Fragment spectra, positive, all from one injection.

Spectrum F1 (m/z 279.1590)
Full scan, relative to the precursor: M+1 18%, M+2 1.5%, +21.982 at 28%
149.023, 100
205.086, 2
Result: [M+H]+ of C16H22O4; a weak lead is Dibutyl phthalate, CCCCOC(=O)c1ccccc1C(=O)OCCCC or something close to it. Confidence 0.61. Elutes at 243 s. CE 30.
Peak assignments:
m/z 149.023 C8H5O3+ loss of C8H18O
Ranked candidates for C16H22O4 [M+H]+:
Dibutyl phthalate, CCCCOC(=O)c1ccccc1C(=O)OCCCC 0.44
Diisobutyl phthalate, CC(C)COC(=O)c1ccccc1C(=O)OCC(C)C 0.07
Octyl hydrogen phthalate, CCCCCCCCOC(=O)c1ccccc1C(=O)O 0.05
MEHP, CCCCC(CC)COC(=O)c1ccccc1C(=O)O 0.04
something else 0.40

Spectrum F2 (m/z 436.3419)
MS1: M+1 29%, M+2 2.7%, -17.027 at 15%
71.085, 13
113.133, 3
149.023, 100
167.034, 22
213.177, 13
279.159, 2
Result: Ion C26H46NO4+, likely [M+NH4]+ of C26H42O4; structure open. Likely class: Benzene and substituted derivatives. Confidence 0.93. Elutes at 244 s. CE 30.
Peak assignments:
m/z 71.085 C5H11+
m/z 149.023 C8H5O3+
m/z 167.034 C8H7O4+
Ranked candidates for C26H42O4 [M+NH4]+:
Dinonyl phthalate, CCCCCCCCCOC(=O)c1ccccc1C(=O)OCCCCCCCCC 0.11
Octyl decyl phthalate, CCCCCCCCCCOC(=O)c1ccccc1C(=O)OCCCCCCCC 0.05
1-O-heptyl 2-O-undecyl benzene-1,2-dicarboxylate, CCCCCCCCCCCOC(=O)c1ccccc1C(=O)OCCCCCCC 0.04
bis(2-ethylheptyl) benzene-1,2-dicarboxylate, CCCCCC(CC)COC(=O)c1ccccc1C(=O)OCC(CC)CCCCC 0.03
something else 0.77

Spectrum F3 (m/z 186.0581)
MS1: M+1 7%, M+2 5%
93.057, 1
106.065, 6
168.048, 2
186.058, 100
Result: Tentative composition C8H12NO2S+. This spectrum alone may not be enough to confirm it. Confidence 0.82. Elutes at 245 s. CE 30.
Peak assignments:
m/z 93.057 C6H7N+•
m/z 106.065 C7H8N+ loss of CH4O2S
m/z 168.048 C8H10NOS+ loss of H2O
m/z 186.058 C8H12NO2S+ (precursor)

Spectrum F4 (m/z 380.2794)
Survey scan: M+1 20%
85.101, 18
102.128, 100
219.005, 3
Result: Tentative composition C22H38NO4+. Confidence 0.82. Elutes at 245 s. CE 30.
Peak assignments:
m/z 85.101 C6H13+
m/z 102.128 C6H16N+

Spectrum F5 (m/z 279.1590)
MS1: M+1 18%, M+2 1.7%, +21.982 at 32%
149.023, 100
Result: [M+H]+ of C16H22O4; a weak lead is Dibutyl phthalate, CCCCOC(=O)c1ccccc1C(=O)OCCCC or something close to it. Confidence 0.59. Elutes at 245 s. CE 30.
Peak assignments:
m/z 149.023 C8H5O3+ loss of C8H18O
Ranked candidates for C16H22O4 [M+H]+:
Dibutyl phthalate, CCCCOC(=O)c1ccccc1C(=O)OCCCC 0.44
Diisobutyl phthalate, CC(C)COC(=O)c1ccccc1C(=O)OCC(C)C 0.07
Octyl hydrogen phthalate, CCCCCCCCOC(=O)c1ccccc1C(=O)O 0.05
MEHP, CCCCC(CC)COC(=O)c1ccccc1C(=O)O 0.04
something else 0.40

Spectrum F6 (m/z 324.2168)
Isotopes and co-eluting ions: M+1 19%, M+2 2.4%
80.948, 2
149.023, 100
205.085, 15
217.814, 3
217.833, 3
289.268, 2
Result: Ion C18H30NO4+, likely [M+NH4]+ of C18H26O4; structure open. Confidence 0.98. Elutes at 246 s. CE 30.
Peak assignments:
m/z 149.023 C8H5O3+ loss of C10H25NO
Ranked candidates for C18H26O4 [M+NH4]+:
1-O-butyl 2-O-hexyl benzene-1,2-dicarboxylate, CCCCCCOC(=O)c1ccccc1C(=O)OCCCC 0.12
something else 0.88

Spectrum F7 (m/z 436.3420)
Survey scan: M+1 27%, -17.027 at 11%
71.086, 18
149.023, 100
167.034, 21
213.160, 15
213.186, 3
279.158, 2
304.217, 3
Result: Ion C26H46NO4+, likely [M+NH4]+ of C26H42O4; structure open. Confidence 0.92. Elutes at 247 s. CE 30.
Peak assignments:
m/z 71.086 C5H11+
m/z 149.023 C8H5O3+
m/z 167.034 C8H7O4+
Ranked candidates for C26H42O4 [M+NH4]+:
Dinonyl phthalate, CCCCCCCCCOC(=O)c1ccccc1C(=O)OCCCCCCCCC 0.11
Octyl decyl phthalate, CCCCCCCCCCOC(=O)c1ccccc1C(=O)OCCCCCCCC 0.05
1-O-heptyl 2-O-undecyl benzene-1,2-dicarboxylate, CCCCCCCCCCCOC(=O)c1ccccc1C(=O)OCCCCCCC 0.04
bis(2-ethylheptyl) benzene-1,2-dicarboxylate, CCCCCC(CC)COC(=O)c1ccccc1C(=O)OCC(CC)CCCCC 0.03
something else 0.77

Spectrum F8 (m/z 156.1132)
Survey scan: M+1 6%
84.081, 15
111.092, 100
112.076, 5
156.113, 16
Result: Ion C7H14N3O+, likely [M+H]+ of C7H13N3O; structure open. Likely class: Carboxylic acids and derivatives. Confidence 0.71. Elutes at 247 s. CE 30.
Peak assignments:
m/z 84.081 C5H10N+ loss of C2H4N2O
m/z 111.092 C6H11N2+ loss of CH3NO
m/z 112.076 C6H10NO+ loss of CH4N2
m/z 156.113 C7H14N3O+ (precursor)

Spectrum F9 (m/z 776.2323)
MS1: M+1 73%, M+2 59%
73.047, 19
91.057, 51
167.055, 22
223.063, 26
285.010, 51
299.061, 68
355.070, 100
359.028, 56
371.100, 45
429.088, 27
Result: Likely siloxane background ion. Confidence 0.95. Elutes at 247 s. CE 30.

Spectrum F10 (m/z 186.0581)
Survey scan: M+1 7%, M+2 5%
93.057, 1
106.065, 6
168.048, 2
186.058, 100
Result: Tentative composition C8H12NO2S+. This spectrum alone may not be enough to confirm it. Confidence 0.81. Elutes at 247 s. CE 30.
Peak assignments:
m/z 93.057 C6H7N+•
m/z 106.065 C7H8N+ loss of CH4O2S
m/z 168.048 C8H10NOS+ loss of H2O
m/z 186.058 C8H12NO2S+ (precursor)

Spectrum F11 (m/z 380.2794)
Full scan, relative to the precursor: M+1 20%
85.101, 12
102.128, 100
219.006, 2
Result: Tentative composition C22H38NO4+. Confidence 0.82. Elutes at 248 s. CE 30.
Peak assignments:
m/z 85.101 C6H13+
m/z 102.128 C6H16N+

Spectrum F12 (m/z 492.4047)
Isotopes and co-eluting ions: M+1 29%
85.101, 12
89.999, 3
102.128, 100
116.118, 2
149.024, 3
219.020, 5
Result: Tentative composition C30H54NO4+. Confidence 0.81. Elutes at 248 s. CE 30.
Peak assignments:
m/z 85.101 C6H13+

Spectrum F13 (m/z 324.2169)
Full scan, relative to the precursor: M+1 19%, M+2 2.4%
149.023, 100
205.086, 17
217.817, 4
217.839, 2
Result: Ion C18H30NO4+, likely [M+NH4]+ of C18H26O4; structure open. Likely class: Benzene and substituted derivatives. Confidence 0.98. Elutes at 249 s. CE 30.
Peak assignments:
m/z 149.023 C8H5O3+ loss of C10H25NO
Ranked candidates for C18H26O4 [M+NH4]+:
1-O-butyl 2-O-hexyl benzene-1,2-dicarboxylate, CCCCCCOC(=O)c1ccccc1C(=O)OCCCC 0.12
something else 0.88

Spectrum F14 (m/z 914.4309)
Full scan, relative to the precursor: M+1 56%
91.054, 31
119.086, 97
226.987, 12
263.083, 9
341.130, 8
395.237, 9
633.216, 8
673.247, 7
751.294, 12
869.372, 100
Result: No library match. No formula scored well. Precursor loses C2H7N to 869.372. Small ions: 119.086 C9H11+, 91.054 C7H7+. Often a marker: 91.054 (benzyl or tropylium); isomers are possible. Elutes at 249 s. CE 30.

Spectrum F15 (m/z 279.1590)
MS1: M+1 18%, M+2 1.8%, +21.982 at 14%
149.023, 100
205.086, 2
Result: [M+H]+ of C16H22O4; a weak lead is Dibutyl phthalate, CCCCOC(=O)c1ccccc1C(=O)OCCCC or something close to it. Likely class: Benzene and substituted derivatives. Confidence 0.57. Elutes at 250 s. CE 30.
Peak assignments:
m/z 149.023 C8H5O3+ loss of C8H18O
Ranked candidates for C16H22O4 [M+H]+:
Dibutyl phthalate, CCCCOC(=O)c1ccccc1C(=O)OCCCC 0.44
Diisobutyl phthalate, CC(C)COC(=O)c1ccccc1C(=O)OCC(C)C 0.06
Octyl hydrogen phthalate, CCCCCCCCOC(=O)c1ccccc1C(=O)O 0.05
something else 0.45

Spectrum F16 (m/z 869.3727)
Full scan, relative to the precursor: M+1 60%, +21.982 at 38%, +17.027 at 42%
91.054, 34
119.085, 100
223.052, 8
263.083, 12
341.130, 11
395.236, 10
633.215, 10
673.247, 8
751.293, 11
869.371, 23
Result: Ion C53H59O7P2+, likely [M+H]+ of C53H58O7P2; structure open. Confidence 0.79. Elutes at 250 s. CE 30.
Peak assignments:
m/z 91.054 C7H7+
m/z 119.085 C9H11+
m/z 223.052 C11H12O3P+
m/z 263.083 C14H16O3P+
m/z 341.130 C20H22O3P+
m/z 395.236 C29H31O+
m/z 633.215 C35H39O7P2+
m/z 673.247 C38H43O7P2+ loss of C15H16
m/z 751.293 C44H49O7P2+ loss of C9H10
m/z 869.371 C53H59O7P2+ (precursor)
Ranked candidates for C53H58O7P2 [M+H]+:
CC(C)(c1ccccc1)c1ccc(OP2OCC3(CO2)COP(=O)(Oc2ccc(C(C)(C)c4ccccc4)cc2C(C)(C)c2ccccc2)OC3)c(C(C)(C)c2ccccc2)c1 (in silico) 0.15
something else 0.85

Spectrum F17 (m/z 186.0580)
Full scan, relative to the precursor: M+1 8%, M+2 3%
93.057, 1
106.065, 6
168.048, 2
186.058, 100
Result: Tentative composition C8H12NO2S+. This spectrum alone may not be enough to confirm it. Confidence 0.73. Elutes at 250 s. CE 30.
Peak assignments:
m/z 93.057 C6H7N+•
m/z 106.065 C7H8N+ loss of CH4O2S
m/z 168.048 C8H10NOS+ loss of H2O
m/z 186.058 C8H12NO2S+ (precursor)

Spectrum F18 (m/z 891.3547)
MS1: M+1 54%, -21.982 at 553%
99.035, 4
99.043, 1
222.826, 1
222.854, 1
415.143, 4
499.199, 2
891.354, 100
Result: Ion C53H58NaO7P2+, likely [M+Na]+ of C53H58O7P2; structure open. Likely class: Benzene and substituted derivatives. Another ion of the same compound would help confirm this. Confidence 0.75. Elutes at 250 s. CE 30.
Peak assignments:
m/z 99.043 C5H7O2+
m/z 891.354 C53H58NaO7P2+ (precursor)

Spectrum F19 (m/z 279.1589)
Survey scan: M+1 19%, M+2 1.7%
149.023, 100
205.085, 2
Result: [M+H]+ of C16H22O4; a weak lead is Dibutyl phthalate, CCCCOC(=O)c1ccccc1C(=O)OCCCC or something close to it. Likely class: Benzene and substituted derivatives. Confidence 0.62. Elutes at 252 s. CE 30.
Peak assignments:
m/z 149.023 C8H5O3+ loss of C8H18O
Ranked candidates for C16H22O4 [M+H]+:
Dibutyl phthalate, CCCCOC(=O)c1ccccc1C(=O)OCCCC 0.44
Diisobutyl phthalate, CC(C)COC(=O)c1ccccc1C(=O)OCC(C)C 0.07
Octyl hydrogen phthalate, CCCCCCCCOC(=O)c1ccccc1C(=O)O 0.05
MEHP, CCCCC(CC)COC(=O)c1ccccc1C(=O)O 0.04
something else 0.40

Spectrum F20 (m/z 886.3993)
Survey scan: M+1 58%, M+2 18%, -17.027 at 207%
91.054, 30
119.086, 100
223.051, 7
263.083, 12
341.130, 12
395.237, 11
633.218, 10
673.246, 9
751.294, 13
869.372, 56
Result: Ion C53H62NO7P2+, likely [M+NH4]+ of C53H58O7P2; structure open. Likely class: Benzene and substituted derivatives. Confidence 0.80. Elutes at 253 s. CE 30.
Peak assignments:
m/z 91.054 C7H7+
m/z 119.086 C9H11+
m/z 223.051 C11H12O3P+
m/z 263.083 C14H16O3P+
m/z 341.130 C20H22O3P+
m/z 395.237 C29H31O+
m/z 633.218 C42H34O4P+
m/z 673.246 C38H43O7P2+
m/z 751.294 C44H49O7P2+ loss of C9H13N
m/z 869.372 C53H59O7P2+ loss of NH3
Ranked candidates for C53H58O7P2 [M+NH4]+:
CC(C)(c1ccccc1)c1ccc(OP2OCC3(CO2)COP(=O)(Oc2ccc(C(C)(C)c4ccccc4)cc2C(C)(C)c2ccccc2)OC3)c(C(C)(C)c2ccccc2)c1 (in silico) 0.12
CC(C)(c1ccccc1)c1ccc(OP2(=O)OCC3(CO2)COP(=O)(c2ccc(C(C)(C)c4ccccc4)cc2C(C)(C)c2ccccc2)OC3)c(C(C)(C)c2ccccc2)c1 (in silico) 0.05
something else 0.83

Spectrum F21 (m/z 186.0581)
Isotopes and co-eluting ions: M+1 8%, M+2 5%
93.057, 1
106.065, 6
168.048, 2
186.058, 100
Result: Tentative composition C8H12NO2S+. This spectrum alone may not be enough to confirm it. Confidence 0.81. Elutes at 253 s. CE 30.
Peak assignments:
m/z 93.057 C6H7N+•
m/z 106.065 C7H8N+ loss of CH4O2S
m/z 168.048 C8H10NOS+ loss of H2O
m/z 186.058 C8H12NO2S+ (precursor)

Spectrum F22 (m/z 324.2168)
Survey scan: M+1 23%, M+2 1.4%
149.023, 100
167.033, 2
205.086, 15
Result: Ion C18H30NO4+, likely [M+NH4]+ of C18H26O4; structure open. Confidence 0.98. Elutes at 254 s. CE 30.
Peak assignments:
m/z 149.023 C8H5O3+ loss of C10H25NO
Ranked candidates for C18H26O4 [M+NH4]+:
1-O-butyl 2-O-hexyl benzene-1,2-dicarboxylate, CCCCCCOC(=O)c1ccccc1C(=O)OCCCC 0.18
something else 0.82

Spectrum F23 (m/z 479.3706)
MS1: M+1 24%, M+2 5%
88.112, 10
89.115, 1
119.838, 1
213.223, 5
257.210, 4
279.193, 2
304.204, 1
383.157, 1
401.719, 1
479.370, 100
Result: Composition C27H52NaO5+; not identified further. Another ion of the same compound would help confirm this. Elutes at 254 s. CE 30.

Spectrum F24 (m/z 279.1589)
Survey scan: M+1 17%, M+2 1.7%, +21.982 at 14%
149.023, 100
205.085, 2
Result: [M+H]+ of C16H22O4; a weak lead is Dibutyl phthalate, CCCCOC(=O)c1ccccc1C(=O)OCCCC or something close to it. Likely class: Benzene and substituted derivatives. Confidence 0.58. Elutes at 255 s. CE 30.
Peak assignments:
m/z 149.023 C8H5O3+ loss of C8H18O
Ranked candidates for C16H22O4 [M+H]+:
Dibutyl phthalate, CCCCOC(=O)c1ccccc1C(=O)OCCCC 0.44
Diisobutyl phthalate, CC(C)COC(=O)c1ccccc1C(=O)OCC(C)C 0.06
Octyl hydrogen phthalate, CCCCCCCCOC(=O)c1ccccc1C(=O)O 0.05
something else 0.45

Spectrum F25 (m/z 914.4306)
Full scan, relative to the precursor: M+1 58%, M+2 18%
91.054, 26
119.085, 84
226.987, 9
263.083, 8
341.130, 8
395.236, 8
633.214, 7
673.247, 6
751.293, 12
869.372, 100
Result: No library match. No formula scored well. Precursor loses C2H7N to 869.372. Small ions: 119.085 C9H11+, 91.054 C7H7+. Often a marker: 91.054 (benzyl or tropylium); isomers are possible. Elutes at 255 s. CE 30.

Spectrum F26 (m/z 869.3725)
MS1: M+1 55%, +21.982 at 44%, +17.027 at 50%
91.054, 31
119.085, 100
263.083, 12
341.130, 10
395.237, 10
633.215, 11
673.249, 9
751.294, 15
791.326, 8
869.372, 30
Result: Ion C53H59O7P2+, likely [M+H]+ of C53H58O7P2; structure open. Confidence 0.79. Elutes at 255 s. CE 30.
Peak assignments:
m/z 91.054 C7H7+
m/z 119.085 C9H11+
m/z 263.083 C14H16O3P+
m/z 341.130 C20H22O3P+
m/z 395.237 C29H31O+
m/z 633.215 C35H39O7P2+
m/z 751.294 C44H49O7P2+ loss of C9H10
m/z 791.326 C47H53O7P2+ loss of C6H6
m/z 869.372 C53H59O7P2+ (precursor)
Ranked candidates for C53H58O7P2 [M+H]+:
CC(C)(c1ccccc1)c1ccc(OP2OCC3(CO2)COP(=O)(Oc2ccc(C(C)(C)c4ccccc4)cc2C(C)(C)c2ccccc2)OC3)c(C(C)(C)c2ccccc2)c1 (in silico) 0.15
something else 0.85

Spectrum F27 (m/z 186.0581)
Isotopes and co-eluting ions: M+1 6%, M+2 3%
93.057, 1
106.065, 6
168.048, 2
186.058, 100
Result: Tentative composition C8H12NO2S+. This spectrum alone may not be enough to confirm it. Confidence 0.77. Elutes at 256 s. CE 30.
Peak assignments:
m/z 93.057 C6H7N+•
m/z 106.065 C7H8N+ loss of CH4O2S
m/z 168.048 C8H10NOS+ loss of H2O
m/z 186.058 C8H12NO2S+ (precursor)

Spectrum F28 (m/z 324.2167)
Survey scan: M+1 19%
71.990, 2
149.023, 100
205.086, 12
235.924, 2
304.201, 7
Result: Tentative composition C18H30NO4+. Likely class: Benzene and substituted derivatives. Confidence 0.68. Elutes at 256 s. CE 30.
Peak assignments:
m/z 149.023 C8H5O3+ loss of C10H25NO

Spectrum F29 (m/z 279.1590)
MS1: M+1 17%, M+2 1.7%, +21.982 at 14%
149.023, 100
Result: [M+H]+ of C16H22O4; a weak lead is Dibutyl phthalate, CCCCOC(=O)c1ccccc1C(=O)OCCCC or something close to it. Likely class: Benzene and substituted derivatives. Confidence 0.57. Elutes at 257 s. CE 30.
Peak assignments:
m/z 149.023 C8H5O3+ loss of C8H18O
Ranked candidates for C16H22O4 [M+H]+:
Dibutyl phthalate, CCCCOC(=O)c1ccccc1C(=O)OCCCC 0.44
Diisobutyl phthalate, CC(C)COC(=O)c1ccccc1C(=O)OCC(C)C 0.06
Octyl hydrogen phthalate, CCCCCCCCOC(=O)c1ccccc1C(=O)O 0.05
MEHP, CCCCC(CC)COC(=O)c1ccccc1C(=O)O 0.04
something else 0.41

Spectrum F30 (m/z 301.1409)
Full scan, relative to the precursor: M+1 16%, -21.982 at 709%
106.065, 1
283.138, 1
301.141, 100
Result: Composition C16H22NaO4+; not identified further. A better scan would help confirm this. Elutes at 257 s. CE 30.

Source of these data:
Organism or sample type: Homo sapiens
Acquired on: Thermo Q Exactive HF hybrid Orbitrap
Study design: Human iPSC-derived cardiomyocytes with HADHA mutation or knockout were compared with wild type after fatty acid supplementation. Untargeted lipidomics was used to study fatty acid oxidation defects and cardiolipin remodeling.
Treatment: fatty acid supplementation
Mass range: lowmz
Genotype: HADHA mutant
Method: reversed phase C18, positive mode
Time: 6 days
Material: iPSC-derived cardiomyocytes
Data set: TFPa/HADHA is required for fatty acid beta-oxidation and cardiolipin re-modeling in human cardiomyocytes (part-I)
